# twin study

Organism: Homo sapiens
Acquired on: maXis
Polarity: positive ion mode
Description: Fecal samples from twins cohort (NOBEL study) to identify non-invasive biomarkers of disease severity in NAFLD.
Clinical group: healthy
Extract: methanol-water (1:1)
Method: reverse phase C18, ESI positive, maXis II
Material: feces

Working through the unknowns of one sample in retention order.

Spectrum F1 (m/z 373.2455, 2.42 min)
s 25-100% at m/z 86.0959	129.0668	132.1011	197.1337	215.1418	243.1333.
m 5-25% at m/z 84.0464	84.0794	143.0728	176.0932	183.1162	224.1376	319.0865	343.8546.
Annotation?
Best ion formula, uncertain: C17H33N4O5+. A better scan would help confirm this.

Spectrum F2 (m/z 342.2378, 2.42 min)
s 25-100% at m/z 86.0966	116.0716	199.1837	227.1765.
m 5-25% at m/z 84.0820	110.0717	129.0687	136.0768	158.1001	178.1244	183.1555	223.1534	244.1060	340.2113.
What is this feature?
Best ion formula, uncertain: C17H32N3O4+. A better scan would help confirm this.

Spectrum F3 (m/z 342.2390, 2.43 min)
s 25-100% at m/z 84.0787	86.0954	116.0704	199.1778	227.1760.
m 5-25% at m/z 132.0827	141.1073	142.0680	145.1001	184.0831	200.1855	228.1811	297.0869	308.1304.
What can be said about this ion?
Best ion formula, uncertain: C17H32N3O4+.

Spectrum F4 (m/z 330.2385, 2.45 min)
s 25-100% at m/z 86.0968 [C5H12N+]	173.1284 [C8H17N2O2+]	201.1255.
m 5-25% at m/z 83.0482 [C5H7O+]	84.0852	87.1001	120.0788	128.1064 [C7H14NO+]	133.1065	137.0474 [C7H7NO2+•]	171.1494 [C9H19N2O+]	185.1742	199.1436 [C10H19N2O2+]	229.0968.
What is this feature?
Best ion formula, uncertain: C16H32N3O4+. Confidence 0.59.

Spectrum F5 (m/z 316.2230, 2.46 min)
s 25-100% at m/z 86.0963 [C5H12N+]	157.1321	185.1281 [C9H17N2O2+].
m 5-25% at m/z 98.1013	100.0764 [C5H10NO+]	101.0650	119.0490 [C8H7O+]	120.0768 [C3H10N3O2+]	158.1345	186.1324	203.1418	241.0858	245.1929	288.1046.
What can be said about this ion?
Best ion formula, uncertain: C15H30N3O4+. Confidence 0.58.
Structure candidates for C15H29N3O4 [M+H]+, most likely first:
- 0.21 Leu-Ala-Leu, CC(C)CC(N)C(=O)NC(C)C(=O)NC(CC(C)C)C(=O)O
- 0.06 Ile-Ala-Ile, CCC(C)C(N)C(=O)NC(C)C(=O)NC(C(=O)O)C(C)CC
- 0.05 Ala-Ile-Ile, CCC(C)C(NC(=O)C(NC(=O)C(C)N)C(C)CC)C(=O)O
- 0.04 Ile-Ala-Leu, CCC(C)C(N)C(=O)NC(C)C(=O)NC(CC(C)C)C(=O)O
- 0.04 Ala-Leu-Ile, CCC(C)C(NC(=O)C(CC(C)C)NC(=O)C(C)N)C(=O)O
- 0.60 other

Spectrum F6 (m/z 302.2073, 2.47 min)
s 25-100% at m/z 86.0963 [C5H12N+]	143.1172 [C7H15N2O+]	171.1120 [C8H15N2O2+].
m 5-25% at m/z 132.1009 [C6H14NO2+]	144.1196	172.1178	189.1226 [C8H17N2O3+]	245.1870.
w 0-5% at m/z 75.0566	87.0996	120.0816	180.0946	281.1458	289.1114.
Best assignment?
Ion C14H28N3O4+, likely [M+H]+ of C14H27N3O4; structure open. A better scan would help confirm this. Confidence 0.75.
Structure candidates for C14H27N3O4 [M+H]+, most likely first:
- 0.07 Gly-Leu-Leu, CC(C)CC(NC(=O)C(CC(C)C)NC(=O)CN)C(=O)O
- 0.07 Gly-Leu-Ile, CCC(C)C(NC(=O)C(CC(C)C)NC(=O)CN)C(=O)O
- 0.06 Gly-Ile-Leu, CCC(C)C(NC(=O)CN)C(=O)NC(CC(C)C)C(=O)O
- 0.06 Gly-Ile-Ile, CCC(C)C(NC(=O)C(NC(=O)CN)C(C)CC)C(=O)O
- 0.03 Ala-Val-Ile, CCC(C)C(NC(=O)C(NC(=O)C(C)N)C(C)C)C(=O)O
- 0.71 other

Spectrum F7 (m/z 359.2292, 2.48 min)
s 25-100% at m/z 86.0949	107.0503	120.0796	141.1059	200.1387 [C9H18N3O2+]	201.1238 [C9H17N2O3+]	229.1172 [C10H17N2O4+]	245.1879 [C15H23N3+•].
m 5-25% at m/z 129.1045	228.1370 [C13H16N4+•]	229.1461 [C15H19NO+•]	247.1284 [C10H19N2O5+]	279.1653 [C10H23N4O5+]	343.1433.
Best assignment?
Tentatively Leu-Asn-Ile, CCC(C)C(NC(=O)C(CC(N)=O)NC(=O)C(N)CC(C)C)C(=O)O or a related isomer (C16H30N4O5, [M+H]+). Confidence 0.50.
Structure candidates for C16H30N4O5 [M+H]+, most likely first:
- 0.15 Asn-Ile-Ile, CCC(C)C(NC(=O)C(NC(=O)C(N)CC(N)=O)C(C)CC)C(=O)O
- 0.15 Ile-Asn-Ile, CCC(C)C(N)C(=O)NC(CC(N)=O)C(=O)NC(C(=O)O)C(C)CC
- 0.14 Leu-Asn-Ile, CCC(C)C(NC(=O)C(CC(N)=O)NC(=O)C(N)CC(C)C)C(=O)O
- 0.11 Ile-Asn-Leu, CCC(C)C(N)C(=O)NC(CC(N)=O)C(=O)NC(CC(C)C)C(=O)O
- 0.09 Leu-Asn-Leu, CC(C)CC(N)C(=O)NC(CC(N)=O)C(=O)NC(CC(C)C)C(=O)O
- 0.36 other

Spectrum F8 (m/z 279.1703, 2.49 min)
s 25-100% at m/z 86.0968 [C5H12N+]	120.0805 [C8H10N+]	279.1708 [precursor].
m 5-25% at m/z 121.0836	166.0850	233.1644 [C14H21N2O+].
w 0-5% at m/z 103.0542	132.1017.
Best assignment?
Tentatively H-Phe-Leu-OH, CC(C)CC(NC(=O)C(N)Cc1ccccc1)C(=O)O or a related isomer (C15H22N2O3, [M+H]+). Class: Carboxylic acids and derivatives. Confidence 0.55.

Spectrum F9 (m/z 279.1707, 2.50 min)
s 25-100% at m/z 86.0970 [C5H12N+]	120.0810 [C8H10N+]	279.1701 [precursor].
m 5-25% at m/z 103.0541 [C8H7+]	121.0849	166.0869 [C9H12NO2+]	233.1650 [C14H21N2O+]	261.1517.
w 0-5% at m/z 87.1019	95.0948	104.0615	167.0851	180.1000	234.1719.
What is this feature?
Tentatively H-Leu-Phe-OH, CC(C)CC(N)C(=O)NC(Cc1ccccc1)C(=O)O or a related isomer (C15H22N2O3, [M+H]+). Class: Carboxylic acids and derivatives. Confidence 0.51.
Structure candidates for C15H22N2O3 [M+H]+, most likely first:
- 0.51 H-Leu-Phe-OH, CC(C)CC(N)C(=O)NC(Cc1ccccc1)C(=O)O
- 0.06 H-Ile-Phe, CCC(C)C(N)C(=O)NC(Cc1ccccc1)C(=O)O
- 0.43 other

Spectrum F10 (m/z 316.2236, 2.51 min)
s 25-100% at m/z 86.0968 [C5H12N+]	157.1353	185.1283 [C9H17N2O2+].
m 5-25% at m/z 112.0858	118.0780	132.1003	150.1061	158.1374	162.0930	204.1015	245.1857 [C12H25N2O3+]	257.1369	271.1705.
w 0-5% at m/z 84.0813 [C5H10N+].
What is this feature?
Ion C15H30N3O4+, likely [M+H]+ of C15H29N3O4; structure open. A better scan would help confirm this. Confidence 0.72.
Structure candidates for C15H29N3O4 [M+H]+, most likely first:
- 0.08 Ile-Ala-Ile, CCC(C)C(N)C(=O)NC(C)C(=O)NC(C(=O)O)C(C)CC
- 0.05 Ala-Ile-Ile, CCC(C)C(NC(=O)C(NC(=O)C(C)N)C(C)CC)C(=O)O
- 0.05 Ala-Leu-Leu, CC(C)CC(NC(=O)C(CC(C)C)NC(=O)C(C)N)C(=O)O
- 0.04 Ala-Leu-Ile, CCC(C)C(NC(=O)C(CC(C)C)NC(=O)C(C)N)C(=O)O
- 0.04 Leu-Ala-Leu, CC(C)CC(N)C(=O)NC(C)C(=O)NC(CC(C)C)C(=O)O
- 0.74 other

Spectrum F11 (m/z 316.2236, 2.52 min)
s 25-100% at m/z 86.0966 [C5H12N+]	87.1014	132.0753	149.0594 [C9H9O2+]	157.1340 [C8H17N2O+]	159.0921 [C10H11N2+]	185.1287 [C9H17N2O2+]	188.0706	205.0951.
m 5-25% at m/z 132.0983	142.0641 [C10H8N+]	225.1552	245.1871	301.1562.
Which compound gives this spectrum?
Ion C15H30N3O4+, likely [M+H]+ of C15H29N3O4; structure open. A better scan would help confirm this. Confidence 0.72.
Structure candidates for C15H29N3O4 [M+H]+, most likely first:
- 0.08 Ile-Ala-Ile, CCC(C)C(N)C(=O)NC(C)C(=O)NC(C(=O)O)C(C)CC
- 0.05 Ala-Ile-Ile, CCC(C)C(NC(=O)C(NC(=O)C(C)N)C(C)CC)C(=O)O
- 0.05 Ala-Leu-Leu, CC(C)CC(NC(=O)C(CC(C)C)NC(=O)C(C)N)C(=O)O
- 0.04 Ala-Leu-Ile, CCC(C)C(NC(=O)C(CC(C)C)NC(=O)C(C)N)C(=O)O
- 0.04 Leu-Ala-Leu, CC(C)CC(N)C(=O)NC(C)C(=O)NC(CC(C)C)C(=O)O
- 0.74 other

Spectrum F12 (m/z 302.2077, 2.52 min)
s 25-100% at m/z 86.0962 [C5H12N+]	143.1174 [C7H15N2O+]	171.1122 [C8H15N2O2+].
m 5-25% at m/z 77.0413	105.0746	130.0644 [C9H8N+]	132.1018 [C6H14NO2+]	148.0653	180.1015	203.1176 [C12H15N2O+]	228.1002	238.9552	267.0295	275.1075.
What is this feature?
Best ion formula, uncertain: C14H28N3O4+. Confidence 0.54.
Structure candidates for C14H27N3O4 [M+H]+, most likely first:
- 0.10 Val-Ala-Ile, CCC(C)C(NC(=O)C(C)NC(=O)C(N)C(C)C)C(=O)O
- 0.08 Gly-Ile-Ile, CCC(C)C(NC(=O)C(NC(=O)CN)C(C)CC)C(=O)O
- 0.07 Ala-Val-Leu, CC(C)CC(NC(=O)C(NC(=O)C(C)N)C(C)C)C(=O)O
- 0.07 Gly-Leu-Ile, CCC(C)C(NC(=O)C(CC(C)C)NC(=O)CN)C(=O)O
- 0.06 Gly-Ile-Leu, CCC(C)C(NC(=O)CN)C(=O)NC(CC(C)C)C(=O)O
- 0.62 other

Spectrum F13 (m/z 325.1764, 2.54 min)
s 25-100% at m/z 136.0755 [C8H10NO+]	164.0711 [C9H10NO2+]	182.0811 [C9H12NO3+].
m 5-25% at m/z 83.0850 [C6H11+]	124.0758 [C7H10NO+]	126.0898	165.0729	183.0850.
w 0-5% at m/z 108.0498	120.0804	122.0604	137.0742	181.0893	325.1761 [precursor].
Best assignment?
Ion C16H25N2O5+, likely [M+H]+ of C16H24N2O5; structure open. A better scan would help confirm this. Confidence 0.72.

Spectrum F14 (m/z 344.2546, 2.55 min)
s 25-100% at m/z 86.0969 [C5H12N+]	185.1653 [C10H21N2O+]	213.1601 [C11H21N2O2+].
m 5-25% at m/z 186.1678	199.1808 [C11H23N2O+]	214.1634	229.1538 [C11H21N2O3+]	231.1688	245.1859 [C12H25N2O3+]	344.2547 [precursor].
w 0-5% at m/z 132.1019 [C6H14NO2+]	211.1437 [C11H19N2O2+]	227.1792	342.2375.
Best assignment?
Tentatively Ile-Val-Leu, CCC(C)C(N)C(=O)NC(C(=O)NC(CC(C)C)C(=O)O)C(C)C or a related isomer (C17H33N3O4, [M+H]+). Class: Polypeptides. Confidence 0.51.

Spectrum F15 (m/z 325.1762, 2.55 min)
s 25-100% at m/z 136.0759 [C8H10NO+]	164.0697 [C9H10NO2+]	182.0813 [C9H12NO3+].
m 5-25% at m/z 120.0809 [C8H10N+]	124.0747 [C7H10NO+]	126.0900	136.0530	137.0802	145.1456	165.0617	182.0531	183.0813	297.1396	323.1967.
Best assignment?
Ion C16H25N2O5+, likely [M+H]+ of C16H24N2O5; structure open. A better scan would help confirm this. Confidence 0.73.

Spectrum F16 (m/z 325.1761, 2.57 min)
s 25-100% at m/z 83.0854 [C6H11+]	126.0903 [C7H12NO+]	136.0764 [C8H10NO+]	182.0805 [C9H12NO3+].
m 5-25% at m/z 123.0474	137.0613	165.0549 [C9H9O3+]	183.0642 [C9H11O4+]	192.1389 [C12H18NO+]	200.0900	306.1750	323.2002.
w 0-5% at m/z 189.1066	308.1573.
Identity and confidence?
Best ion formula, uncertain: C16H25N2O5+. A better scan would help confirm this. Confidence 0.71.

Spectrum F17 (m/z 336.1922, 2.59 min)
s 25-100% at m/z 86.0976	120.0811 [C8H10N+]	143.1182 [C7H15N2O+]	177.1019 [C10H13N2O+].
m 5-25% at m/z 84.0813 [C5H10N+]	119.0838	124.0751 [C7H10NO+]	133.0797	166.0733 [C8H10N2O2+•]	171.1120 [C8H15N2O2+]	214.1078 [C10H16NO4+]	301.1532 [C17H21N2O3+]	312.1558	334.2080.
Which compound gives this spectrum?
Ion C17H26N3O4+, likely [M+H]+ of C17H25N3O4; structure open. A better scan would help confirm this. Confidence 0.80.
Structure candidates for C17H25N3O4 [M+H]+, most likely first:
- 0.17 Gly-Leu-Phe, CC(C)CC(NC(=O)CN)C(=O)NC(Cc1ccccc1)C(=O)O
- 0.11 Leu-Gly-Phe, CC(C)CC(N)C(=O)NCC(=O)NC(Cc1ccccc1)C(=O)O
- 0.03 Gly-Phe-Leu, CC(C)CC(NC(=O)C(Cc1ccccc1)NC(=O)CN)C(=O)O
- 0.69 other

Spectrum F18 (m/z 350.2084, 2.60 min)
s 25-100% at m/z 86.0963 [C5H12N+]	120.0814 [C8H10N+]	157.1333 [C8H17N2O+]	158.1392	166.0850	185.1285 [C9H17N2O2+]	279.1710 [C15H23N2O3+].
m 5-25% at m/z 149.0597 [C9H9O2+]	161.0623	180.0993	181.0969 [C9H13N2O2+]	192.1188	203.1303 [C13H17NO+•]	205.0970 [C11H13N2O2+].
Which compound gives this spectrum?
Tentatively Ala-Leu-Phe, CC(C)CC(NC(=O)C(C)N)C(=O)NC(Cc1ccccc1)C(=O)O or a related isomer (C18H27N3O4, [M+H]+). A better scan would help confirm this. Confidence 0.52.
Structure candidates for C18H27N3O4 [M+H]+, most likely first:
- 0.33 Ala-Leu-Phe, CC(C)CC(NC(=O)C(C)N)C(=O)NC(Cc1ccccc1)C(=O)O
- 0.03 Ala-Ile-Phe, CCC(C)C(NC(=O)C(C)N)C(=O)NC(Cc1ccccc1)C(=O)O
- 0.03 Ala-Phe-Leu, CC(C)CC(NC(=O)C(Cc1ccccc1)NC(=O)C(C)N)C(=O)O
- 0.61 other

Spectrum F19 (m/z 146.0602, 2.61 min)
s 25-100% at m/z 118.0659 [C8H8N+]	146.0607 [precursor].
m 5-25% at m/z 91.0547 [C7H7+]	99.0453	103.0492	117.0559	119.0697.
Which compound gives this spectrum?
Ion formula C9H8NO+; adduct and structure open. A better scan would help confirm this. Confidence 0.91.

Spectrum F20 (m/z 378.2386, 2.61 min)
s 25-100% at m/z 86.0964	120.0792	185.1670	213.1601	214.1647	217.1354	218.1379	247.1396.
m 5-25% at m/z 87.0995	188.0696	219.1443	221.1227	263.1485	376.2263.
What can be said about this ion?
Ion C20H32N3O4+, likely [M+H]+ of C20H31N3O4; structure open.

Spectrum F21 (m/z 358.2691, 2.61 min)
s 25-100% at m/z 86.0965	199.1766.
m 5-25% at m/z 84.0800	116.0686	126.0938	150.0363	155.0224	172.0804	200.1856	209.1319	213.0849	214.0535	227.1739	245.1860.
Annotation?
Best ion formula, uncertain: C18H36N3O4+. A better scan would help confirm this.

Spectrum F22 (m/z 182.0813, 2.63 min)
s 25-100% at m/z 136.0752 [C8H10NO+]	164.0709 [C9H10NO2+]	182.0825 [precursor].
m 5-25% at m/z 98.9749	109.1014	122.0609	134.9940	158.0989	159.9369	159.9741	163.0373	165.0764	170.0784	174.0455.
Best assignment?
Ion C9H12NO3+, likely [M+H]+ of C9H11NO3; structure open. A better scan would help confirm this. Confidence 0.84.

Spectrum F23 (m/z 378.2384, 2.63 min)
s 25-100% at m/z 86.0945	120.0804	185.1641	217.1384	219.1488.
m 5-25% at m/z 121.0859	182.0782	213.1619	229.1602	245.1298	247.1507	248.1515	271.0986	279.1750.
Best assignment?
Tentatively Phe-Leu-Val, CC(C)CC(NC(=O)C(N)Cc1ccccc1)C(=O)NC(C(=O)O)C(C)C or a related isomer (C20H31N3O4, [M+H]+).

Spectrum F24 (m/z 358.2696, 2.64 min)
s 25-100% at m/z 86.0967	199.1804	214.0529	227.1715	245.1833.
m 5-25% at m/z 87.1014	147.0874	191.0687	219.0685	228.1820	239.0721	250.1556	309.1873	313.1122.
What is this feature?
Ion formula C18H36N3O4+; adduct and structure open.

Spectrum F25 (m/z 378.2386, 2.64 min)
s 25-100% at m/z 86.0968 [C5H12N+]	120.0813 [C8H10N+]	180.1026 [C10H14NO2+]	185.1671	219.1499 [C13H19N2O+]	247.1458.
m 5-25% at m/z 166.0887	213.1461	217.1350	233.1648 [C14H21N2O+]	261.1621	279.1716 [C18H21N3+•]	313.1093	341.1074.
Annotation?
Ion C20H32N3O4+, likely [M+H]+ of C20H31N3O4; structure open. Confidence 0.74.
Structure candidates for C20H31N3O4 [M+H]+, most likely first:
- 0.07 Val-Ile-Phe, CCC(C)C(NC(=O)C(N)C(C)C)C(=O)NC(Cc1ccccc1)C(=O)O
- 0.03 Val-Phe-Ile, CCC(C)C(NC(=O)C(Cc1ccccc1)NC(=O)C(N)C(C)C)C(=O)O
- 0.90 other

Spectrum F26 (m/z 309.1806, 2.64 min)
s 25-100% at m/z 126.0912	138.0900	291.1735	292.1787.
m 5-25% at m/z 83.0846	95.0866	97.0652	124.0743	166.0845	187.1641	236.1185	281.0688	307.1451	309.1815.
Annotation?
Ion C16H25N2O4+, likely [M+H]+ of C16H24N2O4; structure open.

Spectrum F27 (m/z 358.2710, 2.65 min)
s 25-100% at m/z 86.0971 [C5H12N+]	199.1808 [C11H23N2O+]	227.1770.
m 5-25% at m/z 83.0851 [C6H11+]	200.1850	214.0532	219.0627	228.1734	245.1834	246.1940	341.1024	358.2670 [precursor].
w 0-5% at m/z 126.0929	182.0858.
Which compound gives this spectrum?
Ion C18H36N3O4+, likely [M+H]+ of C18H35N3O4; structure open. A better scan would help confirm this. Confidence 0.75.
Structure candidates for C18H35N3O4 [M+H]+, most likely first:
- 0.16 Leu-leu-leu, CC(C)CC(N)C(=O)NC(CC(C)C)C(=O)NC(CC(C)C)C(=O)O
- 0.07 Ile-Ile-Ile, CCC(C)C(N)C(=O)NC(C(=O)NC(C(=O)O)C(C)CC)C(C)CC
- 0.04 Leu-Ile-Ile, CCC(C)C(NC(=O)C(NC(=O)C(N)CC(C)C)C(C)CC)C(=O)O
- 0.03 Leu-Leu-Ile, CCC(C)C(NC(=O)C(CC(C)C)NC(=O)C(N)CC(C)C)C(=O)O
- 0.03 Leu-Ile-Leu, CCC(C)C(NC(=O)C(N)CC(C)C)C(=O)NC(CC(C)C)C(=O)O
- 0.67 other

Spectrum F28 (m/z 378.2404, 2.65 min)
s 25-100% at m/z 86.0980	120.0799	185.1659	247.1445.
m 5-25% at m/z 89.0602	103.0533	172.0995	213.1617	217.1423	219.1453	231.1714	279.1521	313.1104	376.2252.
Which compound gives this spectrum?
Ion formula C20H32N3O4+; adduct and structure open. A better scan would help confirm this.

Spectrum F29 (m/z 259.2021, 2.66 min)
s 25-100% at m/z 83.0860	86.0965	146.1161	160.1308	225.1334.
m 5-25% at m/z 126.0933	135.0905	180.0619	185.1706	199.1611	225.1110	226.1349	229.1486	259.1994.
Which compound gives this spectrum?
Best ion formula, uncertain: C13H27N2O3+. Much of the strong signal is not assigned to this ion.
